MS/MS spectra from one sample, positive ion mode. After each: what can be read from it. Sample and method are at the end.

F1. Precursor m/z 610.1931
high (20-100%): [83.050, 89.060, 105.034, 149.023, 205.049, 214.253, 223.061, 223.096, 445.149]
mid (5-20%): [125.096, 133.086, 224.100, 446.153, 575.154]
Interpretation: Small ions: 125.096 C8H13O+, 89.060 C4H9O2+, 83.050 C5H7O+. Possible markers: 89.060 (polyethylene glycol unit). Candidate ion formulas, none certain: C31H32NO12+ 0.31. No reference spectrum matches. RT 281 s.

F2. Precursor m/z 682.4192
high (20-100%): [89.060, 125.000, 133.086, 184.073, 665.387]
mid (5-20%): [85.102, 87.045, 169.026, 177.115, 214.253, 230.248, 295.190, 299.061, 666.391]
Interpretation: Small ions: 89.060 C4H9O2+, 87.045 C4H7O2+, 85.102 C6H13+. Possible markers: 89.060 (polyethylene glycol unit). No confident formula. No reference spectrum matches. RT 283 s.

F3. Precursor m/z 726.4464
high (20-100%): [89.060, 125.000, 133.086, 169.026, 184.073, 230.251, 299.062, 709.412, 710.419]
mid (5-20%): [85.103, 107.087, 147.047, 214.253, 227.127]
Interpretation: Small ions: 89.060 C4H9O2+. Possible markers: 89.060 (polyethylene glycol unit). No confident formula. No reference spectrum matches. RT 283 s.

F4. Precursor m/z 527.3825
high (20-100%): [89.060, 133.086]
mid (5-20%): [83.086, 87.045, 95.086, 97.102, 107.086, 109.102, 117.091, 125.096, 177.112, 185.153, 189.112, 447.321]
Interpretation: Small ions: 125.096 C8H13O+, 117.091 C6H13O2+, 109.102 C8H13+, 107.086 C8H11+, 97.102 C7H13+, 95.086 C7H11+, 89.060 C4H9O2+, 87.045 C4H7O2+, 83.086 C6H11+. Possible markers: 89.060 (polyethylene glycol unit). No confident formula. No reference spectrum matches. RT 292 s.

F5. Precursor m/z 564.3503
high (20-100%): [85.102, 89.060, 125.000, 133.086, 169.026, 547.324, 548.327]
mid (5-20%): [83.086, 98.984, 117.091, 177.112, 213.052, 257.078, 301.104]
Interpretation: Ion formula probably C24H55NO11P+. This ion alone may not settle the call. RT 292 s.
Annotated peaks: 547.324 = C24H52O11P+ loss of NH3; 301.104 = C10H22O8P+; 257.078 = C8H18O7P+; 213.052 = C6H14O6P+; 177.112 = C8H17O4+; 169.026 = C4H10O5P+; 125.000 = C2H6O4P+; 117.091 = C6H13O2+; 98.984 = H4O4P+; 89.060 = C4H9O2+; 85.102 = C6H13+; 83.086 = C6H11+

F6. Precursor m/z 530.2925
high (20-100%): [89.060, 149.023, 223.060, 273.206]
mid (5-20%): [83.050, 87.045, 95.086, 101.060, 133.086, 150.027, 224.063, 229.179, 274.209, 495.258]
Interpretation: Precursor loses H2O + NH3 to 495.258. Small ions: 101.060 C5H9O2+, 95.086 C7H11+, 89.060 C4H9O2+, 87.045 C4H7O2+, 83.050 C5H7O+. Possible markers: 89.060 (polyethylene glycol unit). No confident formula. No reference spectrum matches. RT 296 s.

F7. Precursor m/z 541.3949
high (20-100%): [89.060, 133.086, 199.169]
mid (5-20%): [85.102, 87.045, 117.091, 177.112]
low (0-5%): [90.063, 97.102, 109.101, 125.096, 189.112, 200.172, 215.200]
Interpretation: Ion formula probably C27H57O10+. This ion alone may not settle the call. RT 305 s.
Annotated peaks: 199.169 = C12H23O2+; 177.112 = C8H17O4+; 125.096 = C8H13O+; 117.091 = C6H13O2+; 89.060 = C4H9O2+; 87.045 = C4H7O2+; 85.102 = C6H13+

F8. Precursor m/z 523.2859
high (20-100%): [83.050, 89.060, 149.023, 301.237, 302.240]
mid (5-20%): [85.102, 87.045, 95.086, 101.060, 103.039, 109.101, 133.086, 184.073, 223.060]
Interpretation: Small ions: 109.101 C8H13+, 103.039 C4H7O3+, 101.060 C5H9O2+, 95.086 C7H11+, 89.060 C4H9O2+, 87.045 C4H7O2+, 85.102 C6H13+, 83.050 C5H7O+. Possible markers: 89.060 (polyethylene glycol unit). No confident formula. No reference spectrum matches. RT 314 s.

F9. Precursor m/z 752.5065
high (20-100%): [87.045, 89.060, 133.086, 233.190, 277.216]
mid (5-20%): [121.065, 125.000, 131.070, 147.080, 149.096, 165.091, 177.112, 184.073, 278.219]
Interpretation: Small ions: 149.096 C10H13O+, 131.070 C6H11O3+, 121.065 C8H9O+, 89.060 C4H9O2+, 87.045 C4H7O2+. Possible markers: 89.060 (polyethylene glycol unit). No confident formula. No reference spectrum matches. RT 316 s.

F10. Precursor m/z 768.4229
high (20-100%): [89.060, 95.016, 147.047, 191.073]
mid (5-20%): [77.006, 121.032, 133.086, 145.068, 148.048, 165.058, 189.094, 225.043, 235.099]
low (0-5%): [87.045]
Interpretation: Small ions: 89.060 C4H9O2+. Possible markers: 89.060 (polyethylene glycol unit). No confident formula. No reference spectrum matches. RT 346 s.

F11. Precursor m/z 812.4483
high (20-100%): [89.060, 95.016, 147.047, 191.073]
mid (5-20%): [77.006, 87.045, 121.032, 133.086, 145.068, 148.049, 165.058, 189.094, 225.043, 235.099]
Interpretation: Small ions: 89.060 C4H9O2+, 87.045 C4H7O2+. Possible markers: 89.060 (polyethylene glycol unit). No confident formula. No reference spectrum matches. RT 347 s.

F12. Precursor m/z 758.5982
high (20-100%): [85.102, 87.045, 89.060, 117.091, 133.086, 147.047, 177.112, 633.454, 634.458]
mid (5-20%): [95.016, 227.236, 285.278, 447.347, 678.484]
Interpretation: C39H84NO12+; most likely C39H80O12 as [M+NH4]+. No structure assigned. Class: Organooxygen compounds. RT 363 s.
Annotated peaks: 285.278 = C18H37O2+; 227.236 = C15H31O+; 177.112 = C8H17O4+; 117.091 = C6H13O2+; 89.060 = C4H9O2+; 87.045 = C4H7O2+; 85.102 = C6H13+
Possible structures for C39H80O12 [M+NH4]+ (probability): CCCCCCCCCCCCOCC(C)OCC(C)OCC(C)OCC(C)OCC(C)OCCOCCOCCOCCOCCOCCO: 15%; CCCCCCCCCCCCCCOCC(C)OCC(C)OCC(C)OCCOCCOCCOCCOCCOCCOCCOCCO (in silico): 5%; none of these: 80%

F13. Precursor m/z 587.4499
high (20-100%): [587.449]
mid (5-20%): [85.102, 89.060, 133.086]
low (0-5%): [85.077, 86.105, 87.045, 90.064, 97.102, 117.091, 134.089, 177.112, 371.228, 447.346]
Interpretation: Ion formula probably C31H64NaO8+. This ion alone may not settle the call. RT 364 s.
Annotated peaks: 587.449 = C31H64NaO8+ precursor; 117.091 = C6H13O2+; 97.102 = C7H13+; 87.045 = C4H7O2+; 85.102 = C6H13+

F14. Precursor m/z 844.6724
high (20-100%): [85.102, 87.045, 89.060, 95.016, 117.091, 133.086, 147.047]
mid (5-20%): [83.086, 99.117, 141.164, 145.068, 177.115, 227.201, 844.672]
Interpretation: C44H94NO13+; most likely C44H90O13 as [M+NH4]+. No structure assigned. Class: Organooxygen compounds. RT 382 s.
Annotated peaks: 844.672 = C44H94NO13+ precursor; 227.201 = C14H27O2+; 141.164 = C10H21+; 117.091 = C6H13O2+; 99.117 = C7H15+; 87.045 = C4H7O2+; 85.102 = C6H13+; 83.086 = C6H11+
Possible structures for C44H90O13 [M+NH4]+ (probability): CCCCCCCCCCCCCCOCC(C)OCC(C)OCC(C)OCC(C)OCC(C)OCC(C)OCCOCCOCCOCCOCCOCCO: 11%; none of these: 89%

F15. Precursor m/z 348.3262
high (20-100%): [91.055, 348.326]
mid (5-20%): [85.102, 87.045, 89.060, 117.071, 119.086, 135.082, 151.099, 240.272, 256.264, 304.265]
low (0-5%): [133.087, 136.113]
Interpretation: Small ions: 136.113 C9H14N+, 119.086 C9H11+, 91.055 C7H7+, 89.060 C4H9O2+. Possible markers: 91.055 (benzyl or tropylium), 89.060 (polyethylene glycol unit). No confident formula. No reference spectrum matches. RT 437 s.

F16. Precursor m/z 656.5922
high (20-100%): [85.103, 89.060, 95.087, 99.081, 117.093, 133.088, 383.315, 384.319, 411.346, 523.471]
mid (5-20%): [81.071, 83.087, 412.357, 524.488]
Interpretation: Small ions: 99.081 C6H11O+, 89.060 C4H9O2+. Possible markers: 89.060 (polyethylene glycol unit). No confident formula. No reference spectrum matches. RT 460 s.

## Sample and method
Listed for the study as a whole: Homo sapiens, environmental samples
MS platform: Orbitrap (Q-Exactive)
Study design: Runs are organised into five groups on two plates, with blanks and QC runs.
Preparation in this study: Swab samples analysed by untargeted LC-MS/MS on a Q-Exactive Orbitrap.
Run details: material: swab
MassIVE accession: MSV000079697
